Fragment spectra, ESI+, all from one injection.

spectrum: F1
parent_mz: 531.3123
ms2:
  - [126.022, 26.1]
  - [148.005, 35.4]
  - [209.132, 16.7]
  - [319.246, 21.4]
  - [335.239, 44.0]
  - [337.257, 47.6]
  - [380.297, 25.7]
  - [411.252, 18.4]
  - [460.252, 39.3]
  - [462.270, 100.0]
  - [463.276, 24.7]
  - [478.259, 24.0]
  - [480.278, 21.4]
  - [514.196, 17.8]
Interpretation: Likely formula C26H43NO7S ([M+NH4]+, ion C26H47N2O7S+). Likely class: Steroids and steroid derivatives. Estimated probability 0.78. Retention 263 s.
Fragment ions: 126.022: C2H8NO3S+; 380.297: C23H42NOS+ loss of C3H5NO6; 460.252: C26H38NO4S+ loss of H9NO3; 478.259: C26H40NO5S+ loss of 2 H2O + NH3
Chance of each structure: 7-oxo-taurodeoxycholate, CC(CCC(=O)NCCS(=O)(=O)O)C1CCC2C3C(=O)CC4CC(O)CCC4(C)C3CC(O)C12C as [M+NH4]+, p=0.15; CC(CCC(=O)NCCS(=O)(=O)O)C1CCC23C4C(CC(O)C12C)C1(C)CCC(O)CC1CC43O as [M+NH4]+, p=0.05; CC(CCC(=O)NCCS(=O)(=O)ON)C1CCC2C3C(O)CC4CC(O)CCC4(C)C3CC(O)C12C as [M+H]+, p=0.04; CC(CCC(=O)NCCS(=O)(=O)O)C1CCC2C3C(=CC(O)C12C)C1(C)CCC(O)CC1CC3O as [M+NH4]+, p=0.03; none of these, p=0.73

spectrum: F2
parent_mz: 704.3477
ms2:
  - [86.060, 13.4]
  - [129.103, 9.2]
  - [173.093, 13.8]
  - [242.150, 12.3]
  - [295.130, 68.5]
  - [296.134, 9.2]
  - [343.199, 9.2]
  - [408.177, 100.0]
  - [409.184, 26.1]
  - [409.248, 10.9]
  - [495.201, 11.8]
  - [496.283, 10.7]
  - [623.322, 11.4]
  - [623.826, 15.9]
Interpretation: Small ions: 86.060 C4H8NO+. Retention 153 s.

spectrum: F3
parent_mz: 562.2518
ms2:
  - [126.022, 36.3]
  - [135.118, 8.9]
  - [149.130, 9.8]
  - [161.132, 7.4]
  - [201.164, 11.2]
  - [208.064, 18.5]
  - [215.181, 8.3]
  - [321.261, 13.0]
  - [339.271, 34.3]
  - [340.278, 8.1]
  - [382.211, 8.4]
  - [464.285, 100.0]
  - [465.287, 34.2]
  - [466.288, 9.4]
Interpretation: Likely formula C26H45NO9S2 ([M+H-H2O]+, ion C26H44NO8S2+). Likely class: Steroids and steroid derivatives. Estimated probability 0.89. Retention 239 s.
Fragment ions: 126.022: C2H8NO3S+; 135.118: C10H15+; 161.132: C12H17+; 201.164: C15H21+; 208.064: C7H14NO4S+; 215.181: C16H23+; 382.211: C17H36NO4S2+ loss of C9H8O4; 464.285: C26H42NO4S+ loss of H2O4S
Chance of each structure for C26H45NO9S2 [M+H-H2O]+: Taurochenodeoxycholic acid 3-sulfate, CC(CCC(=O)NCCS(=O)(=O)O)C1CCC2C3C(O)CC4CC(OS(=O)(=O)O)CCC4(C)C3CCC12C, p=0.30; Taurochenodeoxycholic acid 7-sulfate, CC(CCC(=O)NCCS(=O)(=O)O)C1CCC2C3C(OS(=O)(=O)O)CC4CC(O)CCC4(C)C3CCC12C, p=0.04; none of these, p=0.66

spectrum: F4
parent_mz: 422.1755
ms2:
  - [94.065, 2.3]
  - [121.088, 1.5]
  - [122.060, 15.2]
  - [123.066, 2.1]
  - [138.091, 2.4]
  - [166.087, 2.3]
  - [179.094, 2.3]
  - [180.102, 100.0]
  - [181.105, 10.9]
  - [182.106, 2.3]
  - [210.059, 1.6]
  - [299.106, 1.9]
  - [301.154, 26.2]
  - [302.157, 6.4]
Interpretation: Ion formula probably C20H28N3O5S+. Estimated probability 0.62. Retention 209 s.
Fragment ions: 122.060: C7H8NO+; 180.102: C10H14NO2+; 301.154: C17H21N2O3+ loss of C3H7NO2S

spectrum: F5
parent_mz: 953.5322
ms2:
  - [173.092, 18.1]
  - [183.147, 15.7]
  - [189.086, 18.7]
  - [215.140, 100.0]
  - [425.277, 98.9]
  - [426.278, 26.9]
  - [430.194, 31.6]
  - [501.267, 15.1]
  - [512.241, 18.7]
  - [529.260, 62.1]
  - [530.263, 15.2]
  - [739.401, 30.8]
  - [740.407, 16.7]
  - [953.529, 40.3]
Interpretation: Tentatively CC(C)CC(NC(=O)C(N)CC(N)=O)C(=O)NC(CCC(=O)O)C(=O)NC(C(=O)NC(CO)C(=O)N1CCCC1C(=O)N1CCCC1C(=O)NC(C(=O)NC(C(=O)O)C(C)C)C(C)C)C(C)C or a related isomer (C43H72N10O14, [M+H]+). Estimated probability 0.51. Retention 222 s.
Fragment ions: 173.092: C7H13N2O3+; 215.140: C10H19N2O3+; 953.529: C43H73N10O14+ (precursor)

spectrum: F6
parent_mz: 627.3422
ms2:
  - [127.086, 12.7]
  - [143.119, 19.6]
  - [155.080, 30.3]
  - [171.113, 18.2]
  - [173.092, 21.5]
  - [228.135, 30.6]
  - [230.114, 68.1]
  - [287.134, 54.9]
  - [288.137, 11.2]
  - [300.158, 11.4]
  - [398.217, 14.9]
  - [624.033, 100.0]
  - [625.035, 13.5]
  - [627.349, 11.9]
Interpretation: No confident match or formula. Retention 178 s.

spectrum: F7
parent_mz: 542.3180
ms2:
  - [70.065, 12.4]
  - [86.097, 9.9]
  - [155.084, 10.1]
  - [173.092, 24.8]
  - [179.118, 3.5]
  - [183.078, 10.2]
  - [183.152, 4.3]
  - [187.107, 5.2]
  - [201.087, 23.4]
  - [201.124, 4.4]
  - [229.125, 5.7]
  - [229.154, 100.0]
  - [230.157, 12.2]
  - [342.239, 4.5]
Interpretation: Likely formula C25H43N5O8 ([M+H]+, ion C25H44N5O8+). Estimated probability 0.78. Retention 204 s.
Fragment ions: 70.065: C4H8N+; 86.097: C5H12N+; 173.092: C7H13N2O3+; 183.078: C8H11N2O3+; 201.087: C8H13N2O4+; 201.124: C9H17N2O3+; 229.154: C11H21N2O3+; 342.239: C17H32N3O4+

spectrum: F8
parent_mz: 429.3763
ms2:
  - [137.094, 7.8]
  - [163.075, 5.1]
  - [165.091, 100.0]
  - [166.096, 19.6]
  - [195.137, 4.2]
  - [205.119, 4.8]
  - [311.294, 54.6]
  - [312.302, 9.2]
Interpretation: Likely formula C29H48O2 ([M+H]+, ion C29H49O2+). This scan alone may not settle the call. Estimated probability 0.76. Retention 441 s.
Fragment ions: 163.075: C10H11O2+; 165.091: C10H13O2+; 195.137: C12H19O2+; 311.294: C20H39O2+ loss of C9H10
Chance of each structure for C29H48O2 [M+H]+: Cc1c(C)c2c(c(C)c1O)CCC(C)(C=CCC(C)CCCC(C)CCCC(C)C)O2, p=0.15; Cc1c(C)c2c(c(C)c1O)CCC(C)(CCCC(C)CCCC(C)CCC1CC1C)O2, p=0.04; C=C(C)C(CCC(C)CCCC(C)C)CCC1(C)CCc2c(C)c(O)c(C)c(C)c2O1, p=0.04; CCCCCCCCCCCCCC=CCC1(C)CCc2c(C)c(O)c(C)c(C)c2O1, p=0.03; none of these, p=0.74

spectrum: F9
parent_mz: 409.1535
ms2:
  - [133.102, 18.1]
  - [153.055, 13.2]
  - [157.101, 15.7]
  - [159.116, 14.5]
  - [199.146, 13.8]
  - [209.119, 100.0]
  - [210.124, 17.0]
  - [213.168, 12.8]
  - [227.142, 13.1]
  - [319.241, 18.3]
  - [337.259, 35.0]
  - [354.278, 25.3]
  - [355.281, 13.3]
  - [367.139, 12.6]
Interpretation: Small ions: 133.102 C10H13+. Retention 287 s.

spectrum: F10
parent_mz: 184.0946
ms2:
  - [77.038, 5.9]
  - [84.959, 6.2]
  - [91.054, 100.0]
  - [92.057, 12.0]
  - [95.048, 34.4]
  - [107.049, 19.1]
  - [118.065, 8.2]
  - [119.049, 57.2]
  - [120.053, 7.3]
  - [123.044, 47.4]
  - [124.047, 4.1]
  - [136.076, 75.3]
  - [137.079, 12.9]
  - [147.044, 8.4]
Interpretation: The ion is C7H15NNaO3+. Another ion of the same compound would help confirm this. Much of the strong signal is not assigned to this ion. Retention 15 s.

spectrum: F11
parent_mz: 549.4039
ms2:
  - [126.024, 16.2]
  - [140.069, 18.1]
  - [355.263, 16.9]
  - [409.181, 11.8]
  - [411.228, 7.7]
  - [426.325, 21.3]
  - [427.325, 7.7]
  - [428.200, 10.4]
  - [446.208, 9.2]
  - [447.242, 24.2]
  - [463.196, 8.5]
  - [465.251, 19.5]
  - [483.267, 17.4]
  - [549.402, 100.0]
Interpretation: The ion is C30H53N4O5+. This scan alone may not settle the call. Retention 287 s.

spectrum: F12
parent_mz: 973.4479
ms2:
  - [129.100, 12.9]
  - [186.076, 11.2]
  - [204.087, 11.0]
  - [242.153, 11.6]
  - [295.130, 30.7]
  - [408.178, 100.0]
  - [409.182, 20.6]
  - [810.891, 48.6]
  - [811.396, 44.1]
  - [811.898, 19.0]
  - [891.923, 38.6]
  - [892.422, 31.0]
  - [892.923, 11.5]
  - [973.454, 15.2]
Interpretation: Likely formula C19H33N5O9 ([2M+Na]+, ion C38H66N10NaO18+). Another ion of the same compound would help confirm this. Estimated probability 0.89. Retention 155 s.

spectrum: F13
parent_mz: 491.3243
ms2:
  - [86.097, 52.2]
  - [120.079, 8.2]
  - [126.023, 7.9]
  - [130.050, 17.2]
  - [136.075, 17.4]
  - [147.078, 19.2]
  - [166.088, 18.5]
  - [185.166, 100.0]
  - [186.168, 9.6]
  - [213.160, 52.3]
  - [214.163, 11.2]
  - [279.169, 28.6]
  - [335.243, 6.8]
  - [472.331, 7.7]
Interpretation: Tentatively CC(C)CC(N)C(=O)NC(CC(C)C)C(=O)NC(C(=O)NC(Cc1ccccc1)C(=O)O)C(C)C or a related isomer (C26H42N4O5, [M+H]+). Likely class: Polypeptides. Estimated probability 0.52. Retention 235 s.
Fragment ions: 86.097: C5H12N+; 130.050: C5H8NO3+; 147.078: C5H11N2O3+; 166.088: C9H12NO2+; 185.166: C10H21N2O+; 213.160: C11H21N2O2+; 335.243: C18H31N4O2+ loss of C8H12O3

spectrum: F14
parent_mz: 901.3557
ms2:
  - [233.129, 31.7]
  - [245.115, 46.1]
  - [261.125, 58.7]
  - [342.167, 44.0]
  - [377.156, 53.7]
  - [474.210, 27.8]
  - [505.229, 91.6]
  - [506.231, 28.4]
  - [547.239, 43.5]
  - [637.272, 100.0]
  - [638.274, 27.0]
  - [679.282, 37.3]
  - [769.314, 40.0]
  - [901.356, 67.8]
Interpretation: Precursor loses C5H8O4 to 769.314. Retention 32 s.

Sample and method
Species: Acinonyx jubatus
Instrument: maXis
Treatment: diet transition phase 2
Extract: 50% methanol
Method: C18 UHPLC, maXis Q-TOF, positive mode
Material: feces
Study: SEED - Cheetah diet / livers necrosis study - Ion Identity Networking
Tags: cheetah, liver, diet, food, fecal
Accession: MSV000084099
